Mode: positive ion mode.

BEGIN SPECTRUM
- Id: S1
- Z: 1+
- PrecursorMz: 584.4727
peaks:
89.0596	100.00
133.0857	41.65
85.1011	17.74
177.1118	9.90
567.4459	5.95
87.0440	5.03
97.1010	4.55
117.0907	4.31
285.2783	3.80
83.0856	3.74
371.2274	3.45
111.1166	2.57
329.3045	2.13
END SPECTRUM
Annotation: [M+NH4]+ of C30H62O9; a weak lead is CCCCCCCCCCCCCCOCCOCCOCCOCCOCCOCCOCCOCCO or something close to it. Likely class: Organooxygen compounds. Estimated probability 0.65. Eluted at 7.2 min.
Candidates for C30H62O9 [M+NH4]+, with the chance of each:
- 0.65 CCCCCCCCCCCCCCOCCOCCOCCOCCOCCOCCOCCOCCO
- 0.35 something else
Fragment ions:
- 567.4459 C30H63O9+ (NH3 lost)
- 177.1118 C8H17O4+
- 133.0857 C6H13O3+
- 117.0907 C6H13O2+
- 97.1010 C7H13+
- 89.0596 C4H9O2+
- 87.0440 C4H7O2+
- 85.1011 C6H13+

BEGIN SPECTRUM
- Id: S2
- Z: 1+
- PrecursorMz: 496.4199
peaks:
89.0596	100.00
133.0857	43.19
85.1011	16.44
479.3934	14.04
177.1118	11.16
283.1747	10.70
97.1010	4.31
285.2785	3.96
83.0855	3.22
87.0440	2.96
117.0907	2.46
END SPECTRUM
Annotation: [M+NH4]+ of C26H54O7; a weak lead is 3,6,9,12,15,18-Hexaoxadotriacontan-1-ol, CCCCCCCCCCCCCCOCCOCCOCCOCCOCCOCCO or something close to it. Likely class: Organooxygen compounds. Estimated probability 0.59. Eluted at 7.3 min.
Candidates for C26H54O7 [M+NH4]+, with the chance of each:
- 0.59 3,6,9,12,15,18-Hexaoxadotriacontan-1-ol, CCCCCCCCCCCCCCOCCOCCOCCOCCOCCOCCO
- 0.41 something else
Fragment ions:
- 479.3934 C26H55O7+ (NH3 lost)
- 283.1747 C12H27O7+
- 97.1010 C7H13+
- 85.1011 C6H13+

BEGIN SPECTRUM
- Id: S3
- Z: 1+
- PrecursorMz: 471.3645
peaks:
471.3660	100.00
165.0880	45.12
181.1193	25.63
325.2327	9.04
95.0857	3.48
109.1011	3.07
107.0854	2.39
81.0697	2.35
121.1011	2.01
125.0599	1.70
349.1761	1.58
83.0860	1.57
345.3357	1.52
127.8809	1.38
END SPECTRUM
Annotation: Small ions: 109.1011 C8H13+, 107.0854 C8H11+, 95.0857 C7H11+, 81.0697 C6H9+. Ranked ion formulas (unconfirmed): C25H52NaO6+ 0.21. Eluted at 7.3 min.

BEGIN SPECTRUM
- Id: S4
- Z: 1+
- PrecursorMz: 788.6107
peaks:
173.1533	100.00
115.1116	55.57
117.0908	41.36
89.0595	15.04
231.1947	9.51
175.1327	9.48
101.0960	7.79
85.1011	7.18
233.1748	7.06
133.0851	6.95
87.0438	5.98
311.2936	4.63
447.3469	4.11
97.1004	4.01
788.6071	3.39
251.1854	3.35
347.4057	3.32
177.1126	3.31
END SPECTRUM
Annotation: [M+NH4]+ of C40H82O13; a weak lead is CCCCCCCCCCCCCCCCOCCOCCOCCOCCOCCOCCOCCOCCOCCOCCOCCOCCO or something close to it. A better scan would help confirm this. Estimated probability 0.50. Eluted at 7.3 min.
Candidates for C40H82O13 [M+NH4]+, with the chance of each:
- 0.31 CCCCCCCCCCCCCCCCOCCOCCOCCOCCOCCOCCOCCOCCOCCOCCOCCOCCO
- 0.04 CCCCCCCCC(CCCCCC)COCCOCCOCCOCCOCCOCCOCCOCCOCCOCCOCCOCCO
- 0.03 CCCCCCCCCCCCC(CC)COCCOCCOCCOCCOCCOCCOCCOCCOCCOCCOCCOCCO
- 0.62 something else
Fragment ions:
- 788.6071 C40H86NO13+ (precursor)
- 311.2936 C20H39O2+
- 233.1748 C12H25O4+
- 231.1947 C13H27O3+
- 175.1327 C9H19O3+
- 173.1533 C10H21O2+
- 133.0851 C6H13O3+
- 117.0908 C6H13O2+
- 115.1116 C7H15O+
- 101.0960 C6H13O+
- 97.1004 C7H13+
- 89.0595 C4H9O2+
- 87.0438 C4H7O2+
- 85.1011 C6H13+

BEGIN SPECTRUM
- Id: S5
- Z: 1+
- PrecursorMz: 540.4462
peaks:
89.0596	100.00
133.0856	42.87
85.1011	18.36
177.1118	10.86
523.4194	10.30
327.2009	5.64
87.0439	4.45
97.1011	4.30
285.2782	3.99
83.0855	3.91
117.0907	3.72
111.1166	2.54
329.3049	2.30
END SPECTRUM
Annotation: [M+NH4]+ of C28H58O8; a weak lead is CCCCCCCCCCCCCCOCCOCCOCCOCCOCCOCCOCCO or something close to it. Likely class: Organooxygen compounds. Estimated probability 0.53. Eluted at 7.3 min.
Candidates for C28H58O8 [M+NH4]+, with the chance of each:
- 0.53 CCCCCCCCCCCCCCOCCOCCOCCOCCOCCOCCOCCO
- 0.47 something else
Fragment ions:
- 523.4194 C28H59O8+ (NH3 lost)
- 327.2009 C14H31O8+
- 97.1011 C7H13+
- 87.0439 C4H7O2+
- 85.1011 C6H13+

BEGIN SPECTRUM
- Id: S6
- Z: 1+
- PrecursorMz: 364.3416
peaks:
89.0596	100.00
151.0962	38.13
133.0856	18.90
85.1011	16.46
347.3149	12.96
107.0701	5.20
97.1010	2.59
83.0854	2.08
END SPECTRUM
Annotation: [M+NH4]+ of C20H42O4; a weak lead is 2-[2-(2-tetradecoxyethoxy)ethoxy]ethanol, CCCCCCCCCCCCCCOCCOCCOCCO or something close to it. Likely class: Organooxygen compounds. Estimated probability 0.61. Eluted at 7.3 min.
Candidates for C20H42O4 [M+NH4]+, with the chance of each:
- 0.61 2-[2-(2-tetradecoxyethoxy)ethoxy]ethanol, CCCCCCCCCCCCCCOCCOCCOCCO
- 0.39 something else
Fragment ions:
- 347.3149 C20H43O4+ (NH3 lost)
- 151.0962 C6H15O4+
- 107.0701 C4H11O3+
- 85.1011 C6H13+

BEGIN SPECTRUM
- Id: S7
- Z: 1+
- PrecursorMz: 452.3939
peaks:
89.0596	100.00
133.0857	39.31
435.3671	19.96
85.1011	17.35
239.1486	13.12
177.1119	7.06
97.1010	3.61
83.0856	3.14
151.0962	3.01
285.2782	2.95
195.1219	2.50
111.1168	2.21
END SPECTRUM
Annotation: [M+NH4]+ of C24H50O6; a weak lead is CCCCCCCCCCCCCCOCCOCCOCCOCCOCCO or something close to it. Likely class: Organooxygen compounds. Estimated probability 0.54. Eluted at 7.3 min.
Candidates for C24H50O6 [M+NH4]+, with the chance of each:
- 0.54 CCCCCCCCCCCCCCOCCOCCOCCOCCOCCO
- 0.46 something else
Fragment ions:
- 435.3671 C24H51O6+ (NH3 lost)
- 239.1486 C10H23O6+
- 85.1011 C6H13+

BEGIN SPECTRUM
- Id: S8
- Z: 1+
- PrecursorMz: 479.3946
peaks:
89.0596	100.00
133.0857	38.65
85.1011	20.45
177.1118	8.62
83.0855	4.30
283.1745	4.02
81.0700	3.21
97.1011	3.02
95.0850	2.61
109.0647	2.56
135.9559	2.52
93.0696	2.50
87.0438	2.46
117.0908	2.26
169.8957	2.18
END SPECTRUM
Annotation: [M+H]+ of C26H54O7; a weak lead is 3,6,9,12,15,18-Hexaoxadotriacontan-1-ol, CCCCCCCCCCCCCCOCCOCCOCCOCCOCCOCCO or something close to it. Likely class: Organooxygen compounds. Estimated probability 0.56. Eluted at 7.3 min.
Candidates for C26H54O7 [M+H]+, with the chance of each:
- 0.56 3,6,9,12,15,18-Hexaoxadotriacontan-1-ol, CCCCCCCCCCCCCCOCCOCCOCCOCCOCCOCCO
- 0.44 something else
Fragment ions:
- 283.1745 C12H27O7+
- 85.1011 C6H13+
- 83.0855 C6H11+

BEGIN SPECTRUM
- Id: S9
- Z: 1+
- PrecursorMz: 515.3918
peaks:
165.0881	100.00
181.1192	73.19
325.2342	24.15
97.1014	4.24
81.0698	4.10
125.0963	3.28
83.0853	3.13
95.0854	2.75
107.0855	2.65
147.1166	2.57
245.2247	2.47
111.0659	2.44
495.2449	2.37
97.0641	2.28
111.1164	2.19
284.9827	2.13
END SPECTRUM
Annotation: Tentative composition C27H56NaO7+. Another ion of the same compound would help confirm this. Estimated probability 0.71. Eluted at 7.3 min.
Fragment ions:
- 325.2342 C17H34NaO4+
- 181.1192 C9H18NaO2+
- 97.1014 C7H13+
- 81.0698 C6H9+

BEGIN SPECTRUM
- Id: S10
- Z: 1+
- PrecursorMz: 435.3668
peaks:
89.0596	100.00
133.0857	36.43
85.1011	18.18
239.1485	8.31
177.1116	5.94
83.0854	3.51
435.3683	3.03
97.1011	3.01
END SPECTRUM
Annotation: [M+H]+ of C24H50O6; a weak lead is CCCCCCCCCCCCCCOCCOCCOCCOCCOCCO or something close to it. Likely class: Organooxygen compounds. Estimated probability 0.57. Eluted at 7.3 min.
Candidates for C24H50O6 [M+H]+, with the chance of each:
- 0.57 CCCCCCCCCCCCCCOCCOCCOCCOCCOCCO
- 0.43 something else
Fragment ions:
- 435.3683 C24H51O6+ (precursor)
- 239.1485 C10H23O6+
- 85.1011 C6H13+

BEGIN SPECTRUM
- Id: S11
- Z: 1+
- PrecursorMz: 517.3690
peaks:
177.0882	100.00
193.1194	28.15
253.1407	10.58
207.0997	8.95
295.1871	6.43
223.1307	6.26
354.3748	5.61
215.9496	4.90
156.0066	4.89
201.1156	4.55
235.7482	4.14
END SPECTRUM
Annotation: Tentative composition C24H49N6O6+. Estimated probability 0.70. Eluted at 7.4 min.
Candidates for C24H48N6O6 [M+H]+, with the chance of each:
- 0.16 CCCCOCN(COC)c1nc(N(COC)COCCCC)nc(N(COC)COCCCC)n1
- 0.84 something else
Fragment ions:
- 295.1871 C12H27N2O6+
- 253.1407 C10H17N6O2+
- 223.1307 C9H15N6O+
- 193.1194 C8H13N6+
- 177.0882 C7H9N6+

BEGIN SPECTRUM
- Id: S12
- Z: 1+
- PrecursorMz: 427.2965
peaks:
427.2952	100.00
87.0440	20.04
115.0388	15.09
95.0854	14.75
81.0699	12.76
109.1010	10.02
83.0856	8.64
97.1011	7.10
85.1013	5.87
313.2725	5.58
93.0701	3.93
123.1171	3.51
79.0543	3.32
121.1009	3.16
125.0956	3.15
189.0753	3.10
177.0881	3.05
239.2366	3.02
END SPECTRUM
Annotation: Small ions: 123.1171 C9H15+, 121.1009 C9H13+, 115.0388 C5H7O3+, 109.1010 C8H13+, 97.1011 C7H13+, 95.0854 C7H11+, 93.0701 C7H9+, 87.0440 C4H7O2+, 85.1013 C6H13+, 83.0856 C6H11+, 81.0699 C6H9+, 79.0543 C6H7+. Ranked ion formulas (unconfirmed): C24H44O4P+ 0.27; C26H39N2O3+ 0.12. Eluted at 7.3 min.

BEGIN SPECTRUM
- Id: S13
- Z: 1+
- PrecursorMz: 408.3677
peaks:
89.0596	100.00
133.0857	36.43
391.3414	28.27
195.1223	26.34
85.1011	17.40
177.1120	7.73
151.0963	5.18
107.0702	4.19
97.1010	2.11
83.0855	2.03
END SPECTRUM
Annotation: [M+NH4]+ of C22H46O5; a weak lead is 2-[2-[2-(2-tetradecoxyethoxy)ethoxy]ethoxy]ethanol, CCCCCCCCCCCCCCOCCOCCOCCOCCO or something close to it. Likely class: Organooxygen compounds. Estimated probability 0.69. Eluted at 7.3 min.
Candidates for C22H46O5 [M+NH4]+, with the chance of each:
- 0.69 2-[2-[2-(2-tetradecoxyethoxy)ethoxy]ethoxy]ethanol, CCCCCCCCCCCCCCOCCOCCOCCOCCO
- 0.31 something else
Fragment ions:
- 391.3414 C22H47O5+ (NH3 lost)
- 195.1223 C8H19O5+
- 151.0963 C6H15O4+
- 107.0702 C4H11O3+
- 85.1011 C6H13+

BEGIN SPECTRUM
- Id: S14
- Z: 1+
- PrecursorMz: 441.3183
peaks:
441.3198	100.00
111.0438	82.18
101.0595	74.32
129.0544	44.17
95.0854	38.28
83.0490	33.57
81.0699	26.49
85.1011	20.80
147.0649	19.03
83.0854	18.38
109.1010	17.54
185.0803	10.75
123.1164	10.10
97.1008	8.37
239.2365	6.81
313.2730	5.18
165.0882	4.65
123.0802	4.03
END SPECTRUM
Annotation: Tentative composition C25H45O6+. Eluted at 7.4 min.
Fragment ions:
- 441.3198 C25H45O6+ (precursor)
- 313.2730 C19H37O3+
- 239.2365 C16H31O+
- 185.0803 C9H13O4+
- 147.0649 C6H11O4+
- 129.0544 C6H9O3+
- 123.1164 C9H15+
- 123.0802 C8H11O+
- 111.0438 C6H7O2+
- 109.1010 C8H13+
- 101.0595 C5H9O2+
- 97.1008 C7H13+
- 95.0854 C7H11+
- 85.1011 C6H13+
- 83.0854 C6H11+
- 83.0490 C5H7O+
- 81.0699 C6H9+

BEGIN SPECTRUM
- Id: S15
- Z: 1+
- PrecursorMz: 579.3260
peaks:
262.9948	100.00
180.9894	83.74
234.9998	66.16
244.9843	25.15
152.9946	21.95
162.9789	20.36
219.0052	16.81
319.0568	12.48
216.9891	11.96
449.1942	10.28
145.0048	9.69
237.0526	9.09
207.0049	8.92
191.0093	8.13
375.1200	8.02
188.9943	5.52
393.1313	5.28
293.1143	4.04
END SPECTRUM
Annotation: Tentative composition C28H52O10P+. Estimated probability 0.67. Eluted at 7.4 min.
Fragment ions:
- 449.1942 C20H34O9P+
- 393.1313 C16H26O9P+
- 293.1143 C12H22O6P+
- 262.9948 C8H8O8P+
- 244.9843 C8H6O7P+
- 237.0526 C8H14O6P+
- 234.9998 C7H8O7P+
- 219.0052 C7H8O6P+
- 216.9891 C7H6O6P+
- 207.0049 C6H8O6P+
- 191.0093 C6H8O5P+
- 188.9943 C6H6O5P+
- 180.9894 C4H6O6P+
- 162.9789 C4H4O5P+
- 152.9946 C3H6O5P+
- 145.0048 C5H6O3P+

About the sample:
Species named by the depositors: Homo sapiens
MS platform: Q Exactive
Material: surface swab
Extract: ethanol
Setting: house
Dataset: Homechem LCMS data
